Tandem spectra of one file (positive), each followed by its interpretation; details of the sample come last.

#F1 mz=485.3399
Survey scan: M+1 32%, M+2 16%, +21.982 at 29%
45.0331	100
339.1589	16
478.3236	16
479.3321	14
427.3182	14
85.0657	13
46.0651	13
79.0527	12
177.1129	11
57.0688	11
Low-mass fragments fit 57.0688 C4H9+, 46.0651 C2H8N+, 45.0331 C2H5O+. Eluted at 14.4 min. Collision energy 20.

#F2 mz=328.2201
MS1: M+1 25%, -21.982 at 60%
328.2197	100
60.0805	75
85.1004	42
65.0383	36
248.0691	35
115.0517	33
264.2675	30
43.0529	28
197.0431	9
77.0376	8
Low-mass fragments fit 85.1004 C6H13+, 60.0805 C3H10N+, 43.0529 C3H7+. Eluted at 14.4 min. Collision energy 20.

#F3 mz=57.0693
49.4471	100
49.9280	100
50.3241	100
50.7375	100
The ion is C4H9+. Possibly formed in the source. Much of the strong signal is not assigned to this ion. Eluted at 14.4 min. Collision energy 20.

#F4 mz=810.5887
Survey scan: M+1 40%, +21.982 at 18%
184.0708	100	C5H15NO4P+
808.5729	11
810.5915	8	precursor
124.9972	6
146.9802	5
625.5038	5
Likely the lipid PC 38:4 (C46H84NO8P, [M+H]+). A better scan would help confirm this. Eluted at 14.4 min. Collision energy 20.

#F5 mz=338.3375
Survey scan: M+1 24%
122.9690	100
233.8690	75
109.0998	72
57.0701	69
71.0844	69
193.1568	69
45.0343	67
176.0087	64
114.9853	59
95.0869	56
Low-mass fragments fit 95.0869 C7H11+, 71.0844 C5H11+, 57.0701 C4H9+, 45.0343 C2H5O+. Eluted at 14.4 min. Collision energy 20.

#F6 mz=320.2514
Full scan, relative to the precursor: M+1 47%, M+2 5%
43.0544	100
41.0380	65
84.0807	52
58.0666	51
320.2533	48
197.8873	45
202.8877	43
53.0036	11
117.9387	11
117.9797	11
Low-mass fragments fit 84.0807 C5H10N+, 58.0666 C3H8N+, 43.0544 C3H7+, 41.0380 C3H5+. Commonly read as 84.0807 (lysine or pipecolate immonium), though other structures fit. Eluted at 14.5 min. Collision energy 20.

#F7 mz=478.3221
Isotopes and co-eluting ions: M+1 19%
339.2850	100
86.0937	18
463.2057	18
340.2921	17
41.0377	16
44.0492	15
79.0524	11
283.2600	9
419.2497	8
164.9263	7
Low-mass fragments fit 44.0492 C2H6N+, 41.0377 C3H5+. Eluted at 14.5 min. Collision energy 20.

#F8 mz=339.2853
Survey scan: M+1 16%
53.0379	100	C4H5+
41.0380	93	C3H5+
154.9886	83
217.1566	78
43.0549	76	C3H7+
67.0528	75	C5H7+
59.0311	73
55.0527	66	C4H7+
275.2330	54	C19H31O+ (C2H8O2 lost)
43.9837	15
Ion formula probably C21H39O3+. Possibly formed in the source. Eluted at 14.5 min. Collision energy 20.

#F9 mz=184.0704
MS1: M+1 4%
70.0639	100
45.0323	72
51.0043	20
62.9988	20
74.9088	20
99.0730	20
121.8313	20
Low-mass fragments fit 70.0639 C4H8N+, 45.0323 C2H5O+. Commonly read as 70.0639 (proline immonium), though other structures fit. Formula candidates: C7H10N3O3+ 0.29. Eluted at 14.6 min. Collision energy 20.

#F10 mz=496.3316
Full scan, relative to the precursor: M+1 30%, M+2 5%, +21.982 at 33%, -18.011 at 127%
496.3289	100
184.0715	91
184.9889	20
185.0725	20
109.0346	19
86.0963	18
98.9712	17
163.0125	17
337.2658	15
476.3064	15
Low-mass fragments fit 86.0963 C5H12N+. Eluted at 14.6 min. Collision energy 20.

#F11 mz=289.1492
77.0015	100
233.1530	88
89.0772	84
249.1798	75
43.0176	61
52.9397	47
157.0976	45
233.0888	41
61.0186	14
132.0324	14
Mass differences fit C4H8 to 233.0888. Low-mass fragments fit 43.0176 C2H3O+. The spectrum may be mixed. Eluted at 14.6 min. Collision energy 20.

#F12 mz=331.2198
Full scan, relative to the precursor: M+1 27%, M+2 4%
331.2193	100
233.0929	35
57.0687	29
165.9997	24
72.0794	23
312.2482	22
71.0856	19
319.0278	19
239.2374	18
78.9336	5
Low-mass fragments fit 72.0794 C4H10N+, 71.0856 C5H11+, 57.0687 C4H9+. Eluted at 14.7 min. Collision energy 20.

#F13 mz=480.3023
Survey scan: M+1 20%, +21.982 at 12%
339.2867	100	C21H39O3+ (C2H8NO4P lost)
340.2894	35
55.0535	29	C4H7+
41.0387	20	C3H5+
44.0488	17	C2H6N+
57.0691	16	C4H9+
405.0551	13
83.0852	10	C6H11+
58.0348	9
57.0346	9	C3H5O+
Likely the lipid LPE 18:1 (C23H46NO7P, [M+H]+). Eluted at 14.7 min. Collision energy 20.

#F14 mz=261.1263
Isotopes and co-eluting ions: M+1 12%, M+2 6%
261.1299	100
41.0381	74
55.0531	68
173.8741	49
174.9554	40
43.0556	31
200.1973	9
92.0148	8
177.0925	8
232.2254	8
Low-mass fragments fit 55.0531 C4H7+, 43.0556 C3H7+, 41.0381 C3H5+. Eluted at 14.7 min. Collision energy 20.

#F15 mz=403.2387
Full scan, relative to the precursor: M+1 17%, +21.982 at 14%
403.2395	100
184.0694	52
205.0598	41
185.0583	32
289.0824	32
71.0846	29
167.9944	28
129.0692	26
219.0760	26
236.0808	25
Low-mass fragments fit 71.0846 C5H11+. Eluted at 14.7 min. Collision energy 20.

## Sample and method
Sample origin: Homo sapiens
Acquired on: Bruker TIMS tof MS
Study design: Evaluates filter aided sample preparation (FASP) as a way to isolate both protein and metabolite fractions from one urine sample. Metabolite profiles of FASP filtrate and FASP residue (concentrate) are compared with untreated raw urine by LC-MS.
Extract: FASP filtrate
Material: urine
Sample: sample source: Urine; chromatography: Reversed phase; Bruker Intensity Solo 1.8 C18-2 (2.1 × 100 mm 1.8 μm 90 Å); factor: Metabolite peak Area
Project: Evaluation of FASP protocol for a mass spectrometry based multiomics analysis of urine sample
